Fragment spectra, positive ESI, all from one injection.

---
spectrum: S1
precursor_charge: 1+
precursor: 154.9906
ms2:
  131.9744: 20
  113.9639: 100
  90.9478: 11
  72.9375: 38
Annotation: Likely inorganic or metal-containing ion. RT = 285 s

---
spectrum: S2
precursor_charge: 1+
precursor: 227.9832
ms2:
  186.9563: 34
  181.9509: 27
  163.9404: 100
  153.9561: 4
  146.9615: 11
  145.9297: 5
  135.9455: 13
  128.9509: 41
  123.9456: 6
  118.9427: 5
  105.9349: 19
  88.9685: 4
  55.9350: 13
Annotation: Likely inorganic or metal-containing ion. RT = 289 s

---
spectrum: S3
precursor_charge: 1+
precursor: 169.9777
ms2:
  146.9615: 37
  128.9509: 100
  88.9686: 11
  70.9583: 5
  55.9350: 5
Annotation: Likely inorganic or metal-containing ion. RT = 291 s

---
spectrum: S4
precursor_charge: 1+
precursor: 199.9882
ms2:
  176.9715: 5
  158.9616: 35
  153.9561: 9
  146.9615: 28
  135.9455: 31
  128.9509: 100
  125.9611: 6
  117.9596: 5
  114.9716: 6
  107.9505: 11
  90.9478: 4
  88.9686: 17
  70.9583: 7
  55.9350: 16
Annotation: Likely inorganic or metal-containing ion. RT = 292 s

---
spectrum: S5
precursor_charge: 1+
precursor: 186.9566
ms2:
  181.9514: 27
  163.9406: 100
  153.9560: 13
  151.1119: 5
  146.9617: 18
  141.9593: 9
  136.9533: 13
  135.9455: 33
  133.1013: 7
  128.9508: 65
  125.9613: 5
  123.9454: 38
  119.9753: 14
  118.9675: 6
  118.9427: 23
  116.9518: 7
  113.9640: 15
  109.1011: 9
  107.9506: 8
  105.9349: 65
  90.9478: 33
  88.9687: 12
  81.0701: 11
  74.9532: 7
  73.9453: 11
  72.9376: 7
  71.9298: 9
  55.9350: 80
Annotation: Likely inorganic or metal-containing ion. RT = 300 s

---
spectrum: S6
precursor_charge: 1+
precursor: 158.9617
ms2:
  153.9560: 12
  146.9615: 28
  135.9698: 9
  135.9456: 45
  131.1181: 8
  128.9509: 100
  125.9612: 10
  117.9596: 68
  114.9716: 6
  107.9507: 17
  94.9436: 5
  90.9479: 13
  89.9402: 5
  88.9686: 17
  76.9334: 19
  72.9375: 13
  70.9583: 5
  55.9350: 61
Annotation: Likely inorganic or metal-containing ion. RT = 310 s

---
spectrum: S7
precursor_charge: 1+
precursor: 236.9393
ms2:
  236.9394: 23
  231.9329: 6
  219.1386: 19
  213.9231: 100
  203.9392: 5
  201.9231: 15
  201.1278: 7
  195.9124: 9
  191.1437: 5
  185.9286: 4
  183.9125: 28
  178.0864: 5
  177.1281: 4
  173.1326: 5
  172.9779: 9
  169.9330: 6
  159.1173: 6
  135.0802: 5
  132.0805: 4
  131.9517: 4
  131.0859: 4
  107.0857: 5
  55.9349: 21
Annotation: Likely inorganic or metal-containing ion. RT = 314 s

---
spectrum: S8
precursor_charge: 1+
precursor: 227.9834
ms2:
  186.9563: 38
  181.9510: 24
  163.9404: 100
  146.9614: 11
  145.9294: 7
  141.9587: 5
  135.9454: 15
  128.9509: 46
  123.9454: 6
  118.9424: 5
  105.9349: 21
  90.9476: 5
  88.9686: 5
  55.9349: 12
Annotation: Likely inorganic or metal-containing ion. RT = 315 s

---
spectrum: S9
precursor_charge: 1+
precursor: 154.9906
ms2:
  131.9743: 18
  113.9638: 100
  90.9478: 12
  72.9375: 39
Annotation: Likely inorganic or metal-containing ion. RT = 316 s

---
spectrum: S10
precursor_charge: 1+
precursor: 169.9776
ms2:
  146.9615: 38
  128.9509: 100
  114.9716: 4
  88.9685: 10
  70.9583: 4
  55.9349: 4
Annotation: Likely inorganic or metal-containing ion. RT = 316 s

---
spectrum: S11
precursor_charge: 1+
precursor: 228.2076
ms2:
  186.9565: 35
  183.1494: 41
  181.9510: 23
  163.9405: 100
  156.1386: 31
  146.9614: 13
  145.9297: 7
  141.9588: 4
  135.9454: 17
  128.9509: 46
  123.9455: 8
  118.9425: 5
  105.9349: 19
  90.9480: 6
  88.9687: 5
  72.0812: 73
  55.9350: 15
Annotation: Ion formula probably C12H26N3O+. This scan alone may not settle the call. Much of the strong signal is not assigned to this ion. RT = 343 s

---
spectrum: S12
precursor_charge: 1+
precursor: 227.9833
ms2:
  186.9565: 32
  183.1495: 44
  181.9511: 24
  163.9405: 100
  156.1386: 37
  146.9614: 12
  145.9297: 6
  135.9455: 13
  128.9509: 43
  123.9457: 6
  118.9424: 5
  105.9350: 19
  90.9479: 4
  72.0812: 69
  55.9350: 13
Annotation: Likely inorganic or metal-containing ion. RT = 344 s

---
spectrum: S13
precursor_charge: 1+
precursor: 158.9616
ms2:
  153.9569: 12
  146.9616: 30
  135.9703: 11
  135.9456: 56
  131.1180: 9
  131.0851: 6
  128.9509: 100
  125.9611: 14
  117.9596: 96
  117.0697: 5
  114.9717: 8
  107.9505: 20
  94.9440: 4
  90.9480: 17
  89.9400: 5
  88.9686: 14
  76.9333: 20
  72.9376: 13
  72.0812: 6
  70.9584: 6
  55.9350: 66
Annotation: Likely inorganic or metal-containing ion. RT = 346 s

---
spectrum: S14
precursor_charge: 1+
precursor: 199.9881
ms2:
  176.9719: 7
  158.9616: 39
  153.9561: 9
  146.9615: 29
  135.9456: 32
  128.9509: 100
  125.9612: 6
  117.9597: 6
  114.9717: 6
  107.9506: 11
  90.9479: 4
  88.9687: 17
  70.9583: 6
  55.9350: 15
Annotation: Likely inorganic or metal-containing ion. RT = 348 s

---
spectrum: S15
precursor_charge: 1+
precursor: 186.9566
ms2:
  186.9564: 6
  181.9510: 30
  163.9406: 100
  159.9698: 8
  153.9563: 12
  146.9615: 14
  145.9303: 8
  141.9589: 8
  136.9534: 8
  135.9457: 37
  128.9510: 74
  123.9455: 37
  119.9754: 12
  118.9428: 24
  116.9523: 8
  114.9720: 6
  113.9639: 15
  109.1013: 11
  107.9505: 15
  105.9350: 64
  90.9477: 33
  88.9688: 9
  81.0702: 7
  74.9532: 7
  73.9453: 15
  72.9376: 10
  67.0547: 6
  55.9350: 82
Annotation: Likely inorganic or metal-containing ion. RT = 358 s

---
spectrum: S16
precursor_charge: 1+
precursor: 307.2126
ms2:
  253.1800: 44  # C15H25O3+ loss of 3 H2O
  239.1643: 44  # C14H23O3+ loss of CH8O3
  235.1694: 14  # C15H23O2+ loss of H8O4
  221.1537: 43  # C14H21O2+ loss of CH10O4
  203.1430: 26  # C14H19O+
  197.1541: 22  # C12H21O2+
  193.1597: 20  # C13H21O+
  175.1483: 49  # C13H19+
  169.0865: 12
  161.1327: 49  # C12H17+
  155.1434: 20  # C10H19O+
  143.0705: 36  # C7H11O3+
  139.1122: 14  # C9H15O+
  137.1327: 16  # C10H17+
  123.0806: 18  # C8H11O+
  119.0858: 17  # C9H11+
  113.0962: 100  # C7H13O+
  107.0494: 14  # C7H7O+
  105.0702: 14  # C8H9+
  99.0805: 74  # C6H11O+
  95.0858: 55  # C7H11+
  91.0543: 20  # C7H7+
  85.1015: 74  # C6H13+
  83.0494: 12  # C5H7O+
  81.0702: 38  # C6H9+
  79.0544: 20  # C6H7+
  71.0859: 64  # C5H11+
  57.0705: 14  # C4H9+
Annotation: Ion formula probably C15H31O6+. This scan alone may not settle the call. RT = 369 s

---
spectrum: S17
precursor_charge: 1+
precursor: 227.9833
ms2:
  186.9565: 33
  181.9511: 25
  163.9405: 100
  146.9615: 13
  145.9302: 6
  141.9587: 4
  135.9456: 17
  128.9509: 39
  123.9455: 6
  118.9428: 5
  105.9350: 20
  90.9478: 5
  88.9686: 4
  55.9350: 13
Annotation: Likely inorganic or metal-containing ion. RT = 370 s

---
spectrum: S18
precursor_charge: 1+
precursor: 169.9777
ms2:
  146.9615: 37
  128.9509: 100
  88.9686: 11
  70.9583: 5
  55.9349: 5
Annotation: Likely inorganic or metal-containing ion. RT = 374 s

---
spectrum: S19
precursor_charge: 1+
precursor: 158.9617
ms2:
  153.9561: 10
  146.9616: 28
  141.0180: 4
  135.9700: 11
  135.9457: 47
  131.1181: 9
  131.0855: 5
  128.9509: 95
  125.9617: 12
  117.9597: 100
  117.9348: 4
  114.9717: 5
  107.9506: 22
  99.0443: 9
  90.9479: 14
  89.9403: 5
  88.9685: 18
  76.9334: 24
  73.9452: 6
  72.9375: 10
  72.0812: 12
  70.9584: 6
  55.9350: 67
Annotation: Likely inorganic or metal-containing ion. RT = 379 s

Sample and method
Instrument: Q Exactive
Study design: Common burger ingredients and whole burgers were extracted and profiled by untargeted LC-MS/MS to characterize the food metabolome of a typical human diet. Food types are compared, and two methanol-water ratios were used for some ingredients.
Sample metadata: extract: methanol-water 1:1; material: Lettuce; method: reverse phase C18, positive ESI, Q Exactive
Project: Burger ingredients common human diet
Keywords: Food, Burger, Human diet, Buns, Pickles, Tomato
